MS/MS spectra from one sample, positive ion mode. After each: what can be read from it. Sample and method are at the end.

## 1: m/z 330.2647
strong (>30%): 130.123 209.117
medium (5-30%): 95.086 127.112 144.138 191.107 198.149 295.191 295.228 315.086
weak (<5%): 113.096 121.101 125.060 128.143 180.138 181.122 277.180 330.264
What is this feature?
Best ion formula, uncertain: C18H36NO4+. Confidence 0.69. tR 3.9 min.
Peak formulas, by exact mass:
- 95.086: C7H11+
- 113.096: C7H13O+
- 125.060: C7H9O2+
- 127.112: C8H15O+
- 128.143: C8H18N+
- 130.123: C7H16NO+
- 144.138: C8H18NO+
- 198.149: C11H20NO2+
- 295.228: C18H31O3+ (H2O + NH3 lost)
- 330.264: C18H36NO4+ precursor

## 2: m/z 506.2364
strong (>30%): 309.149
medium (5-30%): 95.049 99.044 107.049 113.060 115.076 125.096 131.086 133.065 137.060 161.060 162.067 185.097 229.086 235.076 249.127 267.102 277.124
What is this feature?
By mass alone: 137.060 C8H9O2+, 131.086 C10H11+, 115.076 C6H11O2+, 113.060 C6H9O2+, 107.049 C7H7O+, 99.044 C5H7O2+, 95.049 C6H7O+. tR 4.0 min.

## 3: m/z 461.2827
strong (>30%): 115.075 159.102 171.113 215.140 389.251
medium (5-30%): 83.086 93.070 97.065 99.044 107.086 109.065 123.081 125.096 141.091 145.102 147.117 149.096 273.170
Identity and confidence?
By mass alone: 171.113 C8H15N2O2+, 149.096 C10H13O+, 147.117 C11H15+, 145.102 C11H13+, 141.091 C8H13O2+, 123.081 C8H11O+, 115.075 C6H11O2+, 109.065 C7H9O+, 107.086 C8H11+, 99.044 C5H7O2+, 97.065 C6H9O+, 93.070 C7H9+, 83.086 C6H11+. tR 4.1 min.

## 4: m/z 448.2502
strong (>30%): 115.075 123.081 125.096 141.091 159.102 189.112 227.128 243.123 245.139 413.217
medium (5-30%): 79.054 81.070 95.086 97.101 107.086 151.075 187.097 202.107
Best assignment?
By mass alone: 159.102 C8H15O3+, 141.091 C8H13O2+, 123.081 C8H11O+, 115.075 C6H11O2+, 107.086 C8H11+, 97.101 C7H13+, 95.086 C7H11+, 81.070 C6H9+, 79.054 C6H7+. tR 4.1 min.

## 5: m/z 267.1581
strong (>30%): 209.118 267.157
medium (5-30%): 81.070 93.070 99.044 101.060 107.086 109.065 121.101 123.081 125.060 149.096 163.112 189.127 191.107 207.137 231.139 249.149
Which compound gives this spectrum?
Losses from the precursor: C2H4O2 to 207.137. By mass alone: 163.112 C11H15O+, 149.096 C10H13O+, 125.060 C7H9O2+, 123.081 C8H11O+, 109.065 C7H9O+, 107.086 C8H11+, 101.060 C5H9O2+, 99.044 C5H7O2+, 93.070 C7H9+, 81.070 C6H9+. tR 4.2 min.

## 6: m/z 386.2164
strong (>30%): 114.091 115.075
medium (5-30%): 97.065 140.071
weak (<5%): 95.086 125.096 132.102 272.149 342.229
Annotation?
By mass alone: 140.071 C7H10NO2+, 115.075 C6H11O2+, 114.091 C6H12NO+, 97.065 C6H9O+. tR 4.4 min.

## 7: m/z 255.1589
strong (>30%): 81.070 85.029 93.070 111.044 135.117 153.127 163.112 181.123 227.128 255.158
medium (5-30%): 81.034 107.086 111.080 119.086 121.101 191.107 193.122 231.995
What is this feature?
Best ion formula, uncertain: C14H23O4+. Confidence 0.78. tR 4.5 min.
Peak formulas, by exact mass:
- 81.034: C5H5O+
- 81.070: C6H9+
- 85.029: C4H5O2+
- 93.070: C7H9+
- 107.086: C8H11+
- 111.044: C6H7O2+
- 111.080: C7H11O+
- 119.086: C9H11+
- 135.117: C10H15+
- 153.127: C10H17O+
- 163.112: C11H15O+ (C3H8O3 lost)
- 181.123: C11H17O2+ (C3H6O2 lost)
- 191.107: C12H15O2+ (C2H8O2 lost)
- 193.122: C12H17O2+ (C2H6O2 lost)
- 227.128: C12H19O4+ (C2H4 lost)
- 255.158: C14H23O4+ precursor

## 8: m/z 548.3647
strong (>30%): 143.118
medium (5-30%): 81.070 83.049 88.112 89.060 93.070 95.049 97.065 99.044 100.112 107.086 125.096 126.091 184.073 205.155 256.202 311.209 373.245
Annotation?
Best ion formula, uncertain: C24H54NO12+. The call may need more than this one scan. tR 4.5 min.

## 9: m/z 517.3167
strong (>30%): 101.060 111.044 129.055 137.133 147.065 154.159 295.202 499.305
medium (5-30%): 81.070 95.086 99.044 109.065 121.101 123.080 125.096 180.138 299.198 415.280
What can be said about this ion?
Losses from the precursor: H2O to 499.305. By mass alone: 154.159 C10H20N+, 147.065 C6H11O4+, 137.133 C10H17+, 129.055 C6H9O3+, 123.080 C8H11O+, 111.044 C6H7O2+, 109.065 C7H9O+, 101.060 C5H9O2+, 99.044 C5H7O2+, 95.086 C7H11+, 81.070 C6H9+. tR 4.5 min.

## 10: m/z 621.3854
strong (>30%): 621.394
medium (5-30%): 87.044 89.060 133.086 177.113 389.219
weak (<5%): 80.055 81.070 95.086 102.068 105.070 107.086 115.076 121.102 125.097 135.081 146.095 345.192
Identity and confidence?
By mass alone: 135.081 C9H11O+, 133.086 C6H13O3+, 115.076 C6H11O2+, 107.086 C8H11+, 105.070 C8H9+, 95.086 C7H11+, 89.060 C4H9O2+, 87.044 C4H7O2+, 81.070 C6H9+. Commonly read as 133.086 (polyethylene glycol unit), 89.060 (polyethylene glycol unit), though other structures fit. tR 4.5 min.

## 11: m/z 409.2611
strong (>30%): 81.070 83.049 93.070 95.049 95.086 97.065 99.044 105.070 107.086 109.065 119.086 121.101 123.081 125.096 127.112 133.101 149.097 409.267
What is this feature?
By mass alone: 149.097 C10H13O+, 133.101 C10H13+, 127.112 C8H15O+, 123.081 C8H11O+, 119.086 C9H11+, 109.065 C7H9O+, 107.086 C8H11+, 105.070 C8H9+, 99.044 C5H7O2+, 97.065 C6H9O+, 95.086 C7H11+, 95.049 C6H7O+, 93.070 C7H9+, 83.049 C5H7O+, 81.070 C6H9+. tR 4.6 min.

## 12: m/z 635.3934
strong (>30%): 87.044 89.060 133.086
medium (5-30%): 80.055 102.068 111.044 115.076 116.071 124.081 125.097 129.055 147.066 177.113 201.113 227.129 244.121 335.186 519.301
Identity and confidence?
By mass alone: 133.086 C6H13O3+, 116.071 C5H10NO2+, 115.076 C6H11O2+, 111.044 C6H7O2+, 89.060 C4H9O2+, 87.044 C4H7O2+. Commonly read as 133.086 (polyethylene glycol unit), 89.060 (polyethylene glycol unit), though other structures fit. tR 4.6 min.

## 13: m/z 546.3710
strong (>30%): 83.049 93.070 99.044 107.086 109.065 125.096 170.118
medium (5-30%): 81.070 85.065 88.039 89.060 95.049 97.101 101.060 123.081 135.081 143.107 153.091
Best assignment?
By mass alone: 170.118 C9H16NO2+, 153.091 C9H13O2+, 143.107 C8H15O2+, 135.081 C9H11O+, 123.081 C8H11O+, 109.065 C7H9O+, 107.086 C8H11+, 101.060 C5H9O2+, 99.044 C5H7O2+, 97.101 C7H13+, 95.049 C6H7O+, 93.070 C7H9+, 89.060 C4H9O2+, 88.039 C3H6NO2+, 85.065 C5H9O+, 83.049 C5H7O+, 81.070 C6H9+. Commonly read as 89.060 (polyethylene glycol unit), though other structures fit. Ranked ion formulas (unconfirmed): C32H53NO4P+ (100% of fragment height). tR 4.6 min.

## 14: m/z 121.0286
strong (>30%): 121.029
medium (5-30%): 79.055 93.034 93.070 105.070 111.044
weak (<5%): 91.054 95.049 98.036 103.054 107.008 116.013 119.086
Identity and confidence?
Composition C7H5O2+; not identified further. tR 4.7 min.

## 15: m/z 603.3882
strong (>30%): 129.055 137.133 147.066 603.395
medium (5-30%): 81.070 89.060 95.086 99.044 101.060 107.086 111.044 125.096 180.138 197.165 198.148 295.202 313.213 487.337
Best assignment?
By mass alone: 147.066 C6H11O4+, 137.133 C10H17+, 129.055 C6H9O3+, 111.044 C6H7O2+, 107.086 C8H11+, 101.060 C5H9O2+, 99.044 C5H7O2+, 95.086 C7H11+, 89.060 C4H9O2+, 81.070 C6H9+. Commonly read as 89.060 (polyethylene glycol unit), though other structures fit. tR 4.7 min.

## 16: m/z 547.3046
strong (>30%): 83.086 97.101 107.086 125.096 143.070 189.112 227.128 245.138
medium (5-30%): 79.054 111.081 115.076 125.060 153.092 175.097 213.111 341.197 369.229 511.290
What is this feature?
Ranked ion formulas (unconfirmed): C34H43O6+ (92% of fragment height). Under C34H43O6+: fragments: 369.229 C20H33O6+, 341.197 C18H29O6+, 245.138 C12H21O5+, 227.128 C12H19O4+, 189.112 C9H17O4+, 175.097 C8H15O4+, 153.092 C9H13O2+, 143.070 C7H11O3+, 125.060 C7H9O2+, 115.076 C6H11O2+, 111.081 C7H11O+, 107.086 C8H11+, 97.101 C7H13+, 83.086 C6H11+, 79.054 C6H7+. tR 4.8 min.

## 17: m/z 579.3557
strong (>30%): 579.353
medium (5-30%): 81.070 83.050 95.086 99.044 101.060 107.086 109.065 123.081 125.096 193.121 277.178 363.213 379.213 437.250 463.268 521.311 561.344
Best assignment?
Losses from the precursor: H2O to 561.344. By mass alone: 123.081 C8H11O+, 109.065 C7H9O+, 107.086 C8H11+, 101.060 C5H9O2+, 99.044 C5H7O2+, 95.086 C7H11+, 83.050 C5H7O+, 81.070 C6H9+. tR 4.8 min.

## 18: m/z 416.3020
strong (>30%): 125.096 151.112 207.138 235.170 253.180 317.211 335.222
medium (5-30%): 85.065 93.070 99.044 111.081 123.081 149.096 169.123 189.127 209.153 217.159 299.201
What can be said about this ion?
Ranked ion formulas (unconfirmed): C22H42NO6+ (94% of fragment height). Under C22H42NO6+: main product ions: 335.222 C20H31O4+, 317.211 C20H29O3+, 299.201 C20H27O2+, 253.180 C15H25O3+, 217.159 C15H21O+, 209.153 C13H21O2+, 207.138 C13H19O2+, 189.127 C13H17O+, 169.123 C10H17O2+, 151.112 C10H15O+, 149.096 C10H13O+, 123.081 C8H11O+, 111.081 C7H11O+, 99.044 C5H7O2+, 93.070 C7H9+, 85.065 C5H9O+. tR 4.8 min.

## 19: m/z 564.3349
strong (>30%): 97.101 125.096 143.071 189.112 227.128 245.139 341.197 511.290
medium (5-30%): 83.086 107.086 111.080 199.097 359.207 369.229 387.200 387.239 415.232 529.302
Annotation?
By mass alone: 143.071 C7H11O3+, 111.080 C7H11O+, 107.086 C8H11+, 97.101 C7H13+, 83.086 C6H11+. tR 4.8 min.

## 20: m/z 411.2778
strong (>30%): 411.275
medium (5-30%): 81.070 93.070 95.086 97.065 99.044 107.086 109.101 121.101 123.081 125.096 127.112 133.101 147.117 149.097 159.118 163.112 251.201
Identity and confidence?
By mass alone: 163.112 C11H15O+, 159.118 C12H15+, 149.097 C10H13O+, 147.117 C11H15+, 133.101 C10H13+, 127.112 C8H15O+, 123.081 C8H11O+, 109.101 C8H13+, 107.086 C8H11+, 99.044 C5H7O2+, 97.065 C6H9O+, 95.086 C7H11+, 93.070 C7H9+, 81.070 C6H9+. Ranked ion formulas (unconfirmed): C23H40ClN2O2+ (100% of fragment height). tR 4.9 min.

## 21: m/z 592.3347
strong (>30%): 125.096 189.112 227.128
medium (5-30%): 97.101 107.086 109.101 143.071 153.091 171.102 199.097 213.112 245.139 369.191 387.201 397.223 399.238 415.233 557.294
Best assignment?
Best ion formula, uncertain: C28H50NO12+. tR 4.9 min.
Peak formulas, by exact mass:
- 97.101: C7H13+
- 107.086: C8H11+
- 109.101: C8H13+
- 143.071: C7H11O3+
- 153.091: C9H13O2+
- 171.102: C9H15O3+
- 189.112: C9H17O4+
- 199.097: C10H15O4+
- 213.112: C11H17O4+
- 227.128: C12H19O4+
- 245.139: C12H21O5+
- 369.191: C19H29O7+
- 387.201: C19H31O8+
- 397.223: C21H33O7+
- 399.238: C21H35O7+
- 415.233: C21H35O8+

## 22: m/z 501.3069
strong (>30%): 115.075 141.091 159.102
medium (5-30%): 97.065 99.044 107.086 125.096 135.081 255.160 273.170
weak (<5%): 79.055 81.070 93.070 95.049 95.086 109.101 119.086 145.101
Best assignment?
Ranked ion formulas (unconfirmed): C26H45O9+ (97% of fragment height). Under C26H45O9+: fragment formulas: 273.170 C14H25O5+, 255.160 C14H23O4+, 159.102 C8H15O3+, 141.091 C8H13O2+, 135.081 C9H11O+, 119.086 C9H11+, 115.075 C6H11O2+, 107.086 C8H11+, 99.044 C5H7O2+, 97.065 C6H9O+, 95.086 C7H11+, 95.049 C6H7O+, 79.055 C6H7+. tR 4.9 min.

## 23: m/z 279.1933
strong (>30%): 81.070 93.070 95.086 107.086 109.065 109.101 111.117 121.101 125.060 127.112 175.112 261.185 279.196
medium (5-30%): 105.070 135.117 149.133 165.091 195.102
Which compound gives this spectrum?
Best ion formula, uncertain: C17H27O3+. Confidence 0.80. tR 4.9 min.
Peak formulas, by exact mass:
- 81.070: C6H9+
- 93.070: C7H9+
- 95.086: C7H11+
- 105.070: C8H9+
- 107.086: C8H11+
- 109.065: C7H9O+
- 109.101: C8H13+
- 111.117: C8H15+
- 125.060: C7H9O2+
- 127.112: C8H15O+
- 135.117: C10H15+
- 149.133: C11H17+
- 165.091: C10H13O2+
- 175.112: C12H15O+
- 195.102: C11H15O3+ (C6H12 lost)
- 261.185: C17H25O2+ (H2O lost)
- 279.196: C17H27O3+ precursor

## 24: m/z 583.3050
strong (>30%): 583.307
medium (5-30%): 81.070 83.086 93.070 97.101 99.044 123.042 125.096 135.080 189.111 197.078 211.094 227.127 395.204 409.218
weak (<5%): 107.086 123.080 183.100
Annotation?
By mass alone: 107.086 C8H11+, 99.044 C5H7O2+, 97.101 C7H13+, 93.070 C7H9+, 83.086 C6H11+, 81.070 C6H9+. tR 5.0 min.

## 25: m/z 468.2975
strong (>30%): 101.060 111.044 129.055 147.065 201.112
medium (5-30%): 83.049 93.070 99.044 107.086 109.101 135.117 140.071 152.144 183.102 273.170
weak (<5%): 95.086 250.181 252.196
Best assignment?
By mass alone: 152.144 C10H18N+, 147.065 C6H11O4+, 140.071 C7H10NO2+, 135.117 C10H15+, 129.055 C6H9O3+, 111.044 C6H7O2+, 109.101 C8H13+, 107.086 C8H11+, 101.060 C5H9O2+, 99.044 C5H7O2+, 93.070 C7H9+, 83.049 C5H7O+. Ranked ion formulas (unconfirmed): C25H42NO7+ (100% of fragment height). tR 5.1 min.

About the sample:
Source given for the study: Homo sapiens
Instrument: Q Exactive
Study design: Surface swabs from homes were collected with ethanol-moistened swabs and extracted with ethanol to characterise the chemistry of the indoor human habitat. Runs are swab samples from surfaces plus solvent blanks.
Material: surface swab
Extract: ethanol
Setting: house
Project: Homechem LCMS data
